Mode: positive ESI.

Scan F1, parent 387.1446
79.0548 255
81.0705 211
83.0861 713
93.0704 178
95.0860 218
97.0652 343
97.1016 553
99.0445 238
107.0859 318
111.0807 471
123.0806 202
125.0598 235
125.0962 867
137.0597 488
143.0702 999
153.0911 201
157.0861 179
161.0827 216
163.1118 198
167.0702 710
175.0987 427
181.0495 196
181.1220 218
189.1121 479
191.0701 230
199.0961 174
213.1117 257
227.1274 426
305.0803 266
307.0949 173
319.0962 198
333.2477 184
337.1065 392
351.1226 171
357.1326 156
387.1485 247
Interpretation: Tentative composition C21H23O7+. This scan alone may not settle the call. Elutes at 215 s.
Fragment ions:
  387.1485: C21H23O7+ (precursor)
  357.1326: C20H21O6+ (loss of CH2O)
  351.1226: C21H19O5+ (loss of 2 H2O)
  337.1065: C20H17O5+ (loss of CH6O2)
  319.0962: C20H15O4+ (loss of CH8O3)
  305.0803: C19H13O4+ (loss of C2H10O3)
  213.1117: C11H17O4+ (loss of C10H6O3)
  199.0961: C10H15O4+ (loss of C11H8O3)
  191.0701: C11H11O3+ (loss of C10H12O4)
  189.1121: C9H17O4+ (loss of C12H6O3)
  181.1220: C11H17O2+
  181.0495: C9H9O4+
  167.0702: C9H11O3+
  163.1118: C11H15O+
  157.0861: C8H13O3+
  143.0702: C7H11O3+
  137.0597: C8H9O2+
  125.0598: C7H9O2+
  111.0807: C7H11O+
  107.0859: C8H11+
  99.0445: C5H7O2+
  97.1016: C7H13+
  97.0652: C6H9O+
  95.0860: C7H11+
  93.0704: C7H9+
  83.0861: C6H11+
  81.0705: C6H9+
  79.0548: C6H7+

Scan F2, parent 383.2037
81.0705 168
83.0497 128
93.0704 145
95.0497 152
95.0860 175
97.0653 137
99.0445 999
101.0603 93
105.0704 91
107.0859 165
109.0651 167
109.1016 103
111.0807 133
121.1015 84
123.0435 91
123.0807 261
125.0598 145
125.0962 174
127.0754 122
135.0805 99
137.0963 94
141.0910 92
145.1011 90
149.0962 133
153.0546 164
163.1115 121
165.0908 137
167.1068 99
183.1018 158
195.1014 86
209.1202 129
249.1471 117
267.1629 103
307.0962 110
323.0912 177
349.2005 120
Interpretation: Tentative composition C18H32NaO7+. The call may need more than this one scan. Elutes at 216 s.
Fragment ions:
  249.1471: C13H22NaO3+ (loss of C5H10O4)
  195.1014: C11H15O3+ (loss of C7H17NaO4)
  183.1018: C10H15O3+
  167.1068: C10H15O2+
  165.0908: C10H13O2+
  163.1115: C11H15O+
  153.0546: C8H9O3+
  145.1011: C11H13+
  141.0910: C8H13O2+
  137.0963: C9H13O+
  127.0754: C7H11O2+
  125.0598: C7H9O2+
  123.0435: C7H7O2+
  111.0807: C7H11O+
  109.1016: C8H13+
  109.0651: C7H9O+
  107.0859: C8H11+
  105.0704: C8H9+
  101.0603: C5H9O2+
  99.0445: C5H7O2+
  97.0653: C6H9O+
  95.0860: C7H11+
  95.0497: C6H7O+
  93.0704: C7H9+
  83.0497: C5H7O+
  81.0705: C6H9+
Possible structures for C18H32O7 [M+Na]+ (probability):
  Tributyl citrate, CCCCOC(=O)CC(O)(CC(=O)OCCCC)C(=O)OCCCC, p=43%
  other, p=57%

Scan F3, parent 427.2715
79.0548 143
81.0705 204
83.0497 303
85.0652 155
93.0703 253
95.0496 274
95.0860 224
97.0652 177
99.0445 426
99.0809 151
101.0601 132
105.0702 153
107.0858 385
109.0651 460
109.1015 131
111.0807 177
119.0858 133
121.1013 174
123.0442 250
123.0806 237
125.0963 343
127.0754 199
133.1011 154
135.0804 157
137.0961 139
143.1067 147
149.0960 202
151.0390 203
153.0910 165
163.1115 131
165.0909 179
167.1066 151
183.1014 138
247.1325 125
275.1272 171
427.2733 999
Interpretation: Low-mass fragments fit 143.1067 C8H15O2+, 137.0961 C9H13O+, 127.0754 C7H11O2+, 123.0442 C7H7O2+, 119.0858 C9H11+, 111.0807 C7H11O+, 109.1015 C8H13+, 109.0651 C7H9O+, 107.0858 C8H11+, 105.0702 C8H9+, 101.0601 C5H9O2+, 99.0809 C6H11O+, 99.0445 C5H7O2+, 97.0652 C6H9O+, 95.0860 C7H11+, 95.0496 C6H7O+, 93.0703 C7H9+, 85.0652 C5H9O+, 83.0497 C5H7O+, 81.0705 C6H9+, 79.0548 C6H7+. Elutes at 217 s.

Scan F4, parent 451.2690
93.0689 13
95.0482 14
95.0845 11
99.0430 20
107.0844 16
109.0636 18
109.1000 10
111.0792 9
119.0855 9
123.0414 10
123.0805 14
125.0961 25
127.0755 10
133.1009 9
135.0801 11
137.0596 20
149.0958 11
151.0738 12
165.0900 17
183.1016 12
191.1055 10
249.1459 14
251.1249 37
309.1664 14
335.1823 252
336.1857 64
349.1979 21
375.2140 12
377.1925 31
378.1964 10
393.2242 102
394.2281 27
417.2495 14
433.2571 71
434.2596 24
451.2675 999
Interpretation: Unassigned. Elutes at 217 s.

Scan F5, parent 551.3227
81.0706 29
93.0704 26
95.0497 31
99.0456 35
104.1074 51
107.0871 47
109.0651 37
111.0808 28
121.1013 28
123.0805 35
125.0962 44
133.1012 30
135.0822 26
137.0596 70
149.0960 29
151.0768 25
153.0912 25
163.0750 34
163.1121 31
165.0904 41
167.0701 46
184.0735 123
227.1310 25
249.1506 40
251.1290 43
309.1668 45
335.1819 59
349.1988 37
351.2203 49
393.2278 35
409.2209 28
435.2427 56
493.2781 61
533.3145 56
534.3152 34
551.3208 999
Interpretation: Precursor loses H2O to 533.3145. Low-mass fragments fit 163.1121 C11H15O+, 111.0808 C7H11O+, 109.0651 C7H9O+, 104.1074 C5H14NO+, 95.0497 C6H7O+, 93.0704 C7H9+, 81.0706 C6H9+. Often a marker: 104.1074 (choline); isomers are possible. Elutes at 218 s.

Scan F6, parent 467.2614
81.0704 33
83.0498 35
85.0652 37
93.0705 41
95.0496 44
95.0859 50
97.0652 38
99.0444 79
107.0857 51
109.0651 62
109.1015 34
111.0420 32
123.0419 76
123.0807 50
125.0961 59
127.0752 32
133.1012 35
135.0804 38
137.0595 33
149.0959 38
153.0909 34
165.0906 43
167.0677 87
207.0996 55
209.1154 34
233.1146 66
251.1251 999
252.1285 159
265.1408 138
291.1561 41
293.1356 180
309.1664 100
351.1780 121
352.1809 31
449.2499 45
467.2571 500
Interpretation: Low-mass fragments fit 109.0651 C7H9O+, 107.0857 C8H11+, 99.0444 C5H7O2+, 95.0859 C7H11+. Ranked ion formulas (unconfirmed): C23H40NaO8+ (94% of fragment height). Elutes at 219 s.

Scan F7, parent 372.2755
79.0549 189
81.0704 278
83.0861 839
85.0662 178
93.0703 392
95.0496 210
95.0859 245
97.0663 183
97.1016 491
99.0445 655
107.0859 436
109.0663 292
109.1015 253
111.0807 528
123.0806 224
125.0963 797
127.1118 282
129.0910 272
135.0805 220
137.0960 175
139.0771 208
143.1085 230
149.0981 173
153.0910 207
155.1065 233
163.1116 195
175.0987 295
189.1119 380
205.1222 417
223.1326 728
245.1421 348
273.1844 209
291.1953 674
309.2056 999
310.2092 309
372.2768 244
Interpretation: Low-mass fragments fit 163.1116 C11H15O+, 155.1065 C9H15O2+, 137.0960 C9H13O+, 129.0910 C7H13O2+, 127.1118 C8H15O+, 111.0807 C7H11O+, 109.1015 C8H13+, 107.0859 C8H11+, 99.0445 C5H7O2+, 97.1016 C7H13+, 95.0859 C7H11+, 95.0496 C6H7O+, 93.0703 C7H9+, 83.0861 C6H11+, 81.0704 C6H9+, 79.0549 C6H7+. Ranked ion formulas (unconfirmed): C20H38NO5+ (77% of fragment height). Elutes at 219 s.

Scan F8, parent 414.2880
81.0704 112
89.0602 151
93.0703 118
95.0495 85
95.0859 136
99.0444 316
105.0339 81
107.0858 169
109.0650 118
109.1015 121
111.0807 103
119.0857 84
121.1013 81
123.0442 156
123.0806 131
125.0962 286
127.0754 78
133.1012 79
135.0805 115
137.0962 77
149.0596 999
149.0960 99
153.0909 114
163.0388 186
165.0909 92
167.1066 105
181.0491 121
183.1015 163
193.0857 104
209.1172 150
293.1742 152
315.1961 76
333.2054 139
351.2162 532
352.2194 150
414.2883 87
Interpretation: Low-mass fragments fit 137.0962 C9H13O+, 127.0754 C7H11O2+, 123.0442 C7H7O2+, 119.0857 C9H11+, 111.0807 C7H11O+, 109.1015 C8H13+, 109.0650 C7H9O+, 107.0858 C8H11+, 99.0444 C5H7O2+, 95.0859 C7H11+, 95.0495 C6H7O+, 93.0703 C7H9+, 89.0602 C4H9O2+, 81.0704 C6H9+. Often a marker: 89.0602 (polyethylene glycol unit); isomers are possible. Elutes at 220 s.

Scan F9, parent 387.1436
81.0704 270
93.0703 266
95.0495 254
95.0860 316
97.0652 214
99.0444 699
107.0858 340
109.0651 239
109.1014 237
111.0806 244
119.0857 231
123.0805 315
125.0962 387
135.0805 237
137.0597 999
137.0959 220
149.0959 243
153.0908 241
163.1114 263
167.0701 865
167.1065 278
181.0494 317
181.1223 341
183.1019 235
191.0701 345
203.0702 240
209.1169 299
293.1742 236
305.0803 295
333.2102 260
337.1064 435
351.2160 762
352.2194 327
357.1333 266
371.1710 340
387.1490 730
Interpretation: Precursor loses CH2O to 357.1333. Low-mass fragments fit 137.0959 C9H13O+, 119.0857 C9H11+, 111.0806 C7H11O+, 109.1014 C8H13+, 109.0651 C7H9O+, 107.0858 C8H11+, 99.0444 C5H7O2+, 97.0652 C6H9O+, 95.0860 C7H11+, 95.0495 C6H7O+, 93.0703 C7H9+, 81.0704 C6H9+. Elutes at 221 s.

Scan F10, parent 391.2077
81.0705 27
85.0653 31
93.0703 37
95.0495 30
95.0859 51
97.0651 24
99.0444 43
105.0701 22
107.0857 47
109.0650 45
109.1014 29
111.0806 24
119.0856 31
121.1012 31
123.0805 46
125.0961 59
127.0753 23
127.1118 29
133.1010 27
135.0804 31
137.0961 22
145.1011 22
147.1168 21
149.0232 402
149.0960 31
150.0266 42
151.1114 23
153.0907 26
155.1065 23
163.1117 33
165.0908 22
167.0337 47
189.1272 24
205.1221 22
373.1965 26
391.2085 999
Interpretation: Tentative composition C20H32NaO6+. This scan alone may not settle the call. Elutes at 222 s.
Fragment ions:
  391.2085: C20H32NaO6+ (precursor)
  205.1221: C13H17O2+ (loss of C7H15NaO4)
  189.1272: C13H17O+
  167.0337: C8H7O4+
  165.0908: C10H13O2+
  163.1117: C11H15O+
  155.1065: C9H15O2+
  151.1114: C10H15O+
  149.0232: C8H5O3+
  147.1168: C11H15+
  145.1011: C11H13+
  137.0961: C9H13O+
  127.1118: C8H15O+
  127.0753: C7H11O2+
  119.0856: C9H11+
  111.0806: C7H11O+
  109.1014: C8H13+
  109.0650: C7H9O+
  107.0857: C8H11+
  105.0701: C8H9+
  99.0444: C5H7O2+
  97.0651: C6H9O+
  95.0859: C7H11+
  95.0495: C6H7O+
  93.0703: C7H9+
  85.0653: C5H9O+
  81.0705: C6H9+

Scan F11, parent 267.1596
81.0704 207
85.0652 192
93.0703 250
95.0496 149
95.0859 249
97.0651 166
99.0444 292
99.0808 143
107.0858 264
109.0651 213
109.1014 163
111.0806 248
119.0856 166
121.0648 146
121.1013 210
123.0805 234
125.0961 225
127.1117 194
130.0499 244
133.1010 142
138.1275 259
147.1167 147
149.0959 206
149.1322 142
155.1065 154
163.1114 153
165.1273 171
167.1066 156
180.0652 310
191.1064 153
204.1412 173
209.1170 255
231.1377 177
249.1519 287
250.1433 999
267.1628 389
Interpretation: The ion is C15H23O4+. This scan alone may not settle the call. Elutes at 222 s.
Fragment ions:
  231.1377: C15H19O2+ (loss of 2 H2O)
  209.1170: C12H17O3+ (loss of C3H6O)
  191.1064: C12H15O2+ (loss of C3H8O2)
  167.1066: C10H15O2+ (loss of C5H8O2)
  165.1273: C11H17O+ (loss of C4H6O3)
  163.1114: C11H15O+ (loss of C4H8O3)
  155.1065: C9H15O2+ (loss of C6H8O2)
  149.1322: C11H17+ (loss of C4H6O4)
  147.1167: C11H15+ (loss of C4H8O4)
  127.1117: C8H15O+ (loss of C7H8O3)
  121.0648: C8H9O+ (loss of C7H14O3)
  119.0856: C9H11+ (loss of C6H12O4)
  111.0806: C7H11O+ (loss of C8H12O3)
  109.1014: C8H13+ (loss of C7H10O4)
  109.0651: C7H9O+ (loss of C8H14O3)
  107.0858: C8H11+ (loss of C7H12O4)
  99.0808: C6H11O+ (loss of C9H12O3)
  99.0444: C5H7O2+ (loss of C10H16O2)
  97.0651: C6H9O+ (loss of C9H14O3)
  95.0859: C7H11+ (loss of C8H12O4)
  95.0496: C6H7O+ (loss of C9H16O3)
  93.0703: C7H9+ (loss of C8H14O4)
  85.0652: C5H9O+ (loss of C10H14O3)
  81.0704: C6H9+ (loss of C9H14O4)
Possible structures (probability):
  Dihydroartemisinin, CC1CCC2C(C)C(O)OC3OC4(C)CCC1C32OO4 as [M+H-H2O]+, p=14%
  CC1=COC2OC3(C)CCC4C(C)CCC1C24OO3 as [M+H]+, p=5%
  Deoxyartemisinin, CC1CCC2C(C)C(=O)OC3OC4(C)CCC1C32O4 as [M+H]+, p=4%
  other, p=77%

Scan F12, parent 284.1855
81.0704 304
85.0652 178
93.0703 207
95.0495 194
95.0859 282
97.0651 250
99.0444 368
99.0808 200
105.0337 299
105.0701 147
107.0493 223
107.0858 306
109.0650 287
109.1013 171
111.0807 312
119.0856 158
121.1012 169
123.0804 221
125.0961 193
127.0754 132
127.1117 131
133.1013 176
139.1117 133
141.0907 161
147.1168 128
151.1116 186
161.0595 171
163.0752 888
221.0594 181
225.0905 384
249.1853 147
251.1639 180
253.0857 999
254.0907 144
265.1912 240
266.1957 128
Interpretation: Likely formula C15H22O4 ([M+NH4]+, ion C15H26NO4+). Elutes at 223 s.
Fragment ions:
  151.1116: C10H15O+ (loss of C5H11NO3)
  147.1168: C11H15+ (loss of C4H11NO4)
  141.0907: C8H13O2+ (loss of C7H13NO2)
  139.1117: C9H15O+ (loss of C6H11NO3)
  127.1117: C8H15O+ (loss of C7H11NO3)
  127.0754: C7H11O2+ (loss of C8H15NO2)
  119.0856: C9H11+ (loss of C6H15NO4)
  111.0807: C7H11O+ (loss of C8H15NO3)
  109.1013: C8H13+ (loss of C7H13NO4)
  109.0650: C7H9O+ (loss of C8H17NO3)
  107.0858: C8H11+ (loss of C7H15NO4)
  107.0493: C7H7O+ (loss of C8H19NO3)
  105.0701: C8H9+ (loss of C7H17NO4)
  105.0337: C7H5O+ (loss of C8H21NO3)
  99.0808: C6H11O+ (loss of C9H15NO3)
  99.0444: C5H7O2+ (loss of C10H19NO2)
  97.0651: C6H9O+ (loss of C9H17NO3)
  95.0859: C7H11+ (loss of C8H15NO4)
  95.0495: C6H7O+ (loss of C9H19NO3)
  93.0703: C7H9+ (loss of C8H17NO4)
  85.0652: C5H9O+ (loss of C10H17NO3)
  81.0704: C6H9+

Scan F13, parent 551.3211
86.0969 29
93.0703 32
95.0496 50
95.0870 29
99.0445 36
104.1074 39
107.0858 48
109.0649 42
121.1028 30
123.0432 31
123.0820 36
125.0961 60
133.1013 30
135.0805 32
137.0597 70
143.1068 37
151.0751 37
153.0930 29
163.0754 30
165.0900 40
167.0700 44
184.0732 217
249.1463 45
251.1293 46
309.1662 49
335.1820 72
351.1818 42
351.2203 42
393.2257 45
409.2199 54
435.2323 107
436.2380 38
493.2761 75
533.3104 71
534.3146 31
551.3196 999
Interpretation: Precursor loses H2O to 533.3104. Low-mass fragments fit 143.1068 C8H15O2+, 109.0649 C7H9O+, 107.0858 C8H11+, 104.1074 C5H14NO+, 99.0445 C5H7O2+, 95.0496 C6H7O+, 93.0703 C7H9+, 86.0969 C5H12N+. Often a marker: 104.1074 (choline); isomers are possible. Elutes at 223 s.

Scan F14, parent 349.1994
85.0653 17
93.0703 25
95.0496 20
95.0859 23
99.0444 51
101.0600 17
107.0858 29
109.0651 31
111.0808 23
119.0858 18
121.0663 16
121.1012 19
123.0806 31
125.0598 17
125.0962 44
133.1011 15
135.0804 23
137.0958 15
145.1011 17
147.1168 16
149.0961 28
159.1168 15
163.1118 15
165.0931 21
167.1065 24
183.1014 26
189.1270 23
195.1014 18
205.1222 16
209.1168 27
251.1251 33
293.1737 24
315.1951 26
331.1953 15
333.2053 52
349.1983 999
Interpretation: Low-mass fragments fit 163.1118 C11H15O+, 159.1168 C12H15+, 147.1168 C11H15+, 145.1011 C11H13+, 125.0598 C7H9O2+, 119.0858 C9H11+, 111.0808 C7H11O+, 109.0651 C7H9O+, 107.0858 C8H11+, 101.0600 C5H9O2+, 99.0444 C5H7O2+, 95.0859 C7H11+, 95.0496 C6H7O+, 93.0703 C7H9+, 85.0653 C5H9O+. Ranked ion formulas (unconfirmed): C20H29O5+ (90% of fragment height). Elutes at 224 s.

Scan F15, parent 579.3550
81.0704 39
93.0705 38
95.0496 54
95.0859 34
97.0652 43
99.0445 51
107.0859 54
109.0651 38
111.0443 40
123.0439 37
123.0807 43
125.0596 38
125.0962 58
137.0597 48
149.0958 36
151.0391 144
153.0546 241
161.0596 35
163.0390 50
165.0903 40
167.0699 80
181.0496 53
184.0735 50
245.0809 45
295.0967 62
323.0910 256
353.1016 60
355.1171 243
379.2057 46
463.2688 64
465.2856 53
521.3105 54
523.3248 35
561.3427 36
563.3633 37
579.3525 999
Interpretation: Tentative composition C32H51O9+. This scan alone may not settle the call. Elutes at 226 s.
Fragment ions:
  579.3525: C32H51O9+ (precursor)
  561.3427: C32H49O8+ (loss of H2O)
  523.3248: C29H47O8+ (loss of C3H4O)
  521.3105: C29H45O8+ (loss of C3H6O)
  465.2856: C26H41O7+ (loss of C6H10O2)
  463.2688: C26H39O7+ (loss of C6H12O2)
  295.0967: C18H15O4+
  245.0809: C14H13O4+
  184.0735: C9H12O4+•
  181.0496: C9H9O4+
  167.0699: C9H11O3+
  165.0903: C10H13O2+
  163.0390: C9H7O3+
  161.0596: C10H9O2+
  153.0546: C8H9O3+
  151.0391: C8H7O3+
  137.0597: C8H9O2+
  125.0596: C7H9O2+
  123.0439: C7H7O2+
  111.0443: C6H7O2+
  109.0651: C7H9O+
  107.0859: C8H11+
  99.0445: C5H7O2+
  97.0652: C6H9O+
  95.0859: C7H11+
  95.0496: C6H7O+
  93.0705: C7H9+
  81.0704: C6H9+

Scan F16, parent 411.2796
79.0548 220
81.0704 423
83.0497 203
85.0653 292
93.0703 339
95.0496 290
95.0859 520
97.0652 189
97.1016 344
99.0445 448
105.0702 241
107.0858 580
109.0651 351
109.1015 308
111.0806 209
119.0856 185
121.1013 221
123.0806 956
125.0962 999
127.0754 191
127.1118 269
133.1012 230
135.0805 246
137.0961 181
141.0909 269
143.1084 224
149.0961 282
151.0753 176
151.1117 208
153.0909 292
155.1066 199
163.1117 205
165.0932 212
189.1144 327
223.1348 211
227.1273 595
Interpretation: Low-mass fragments fit 163.1117 C11H15O+, 155.1066 C9H15O2+, 151.1117 C10H15O+, 141.0909 C8H13O2+, 137.0961 C9H13O+, 127.1118 C8H15O+, 127.0754 C7H11O2+, 119.0856 C9H11+, 111.0806 C7H11O+, 109.1015 C8H13+, 109.0651 C7H9O+, 107.0858 C8H11+, 105.0702 C8H9+, 99.0445 C5H7O2+, 97.1016 C7H13+, 97.0652 C6H9O+, 95.0859 C7H11+, 95.0496 C6H7O+, 93.0703 C7H9+, 85.0653 C5H9O+, 83.0497 C5H7O+, 81.0704 C6H9+, 79.0548 C6H7+. Elutes at 226 s.

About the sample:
Source given for the study: drinking fountain
Instrument: Q Exactive
Preparation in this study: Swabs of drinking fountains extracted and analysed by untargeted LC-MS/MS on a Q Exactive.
Material: drinking fountain swab
Setting: public drinking fountain
Project: Wide MS Course Human Habitat Group 5
MassIVE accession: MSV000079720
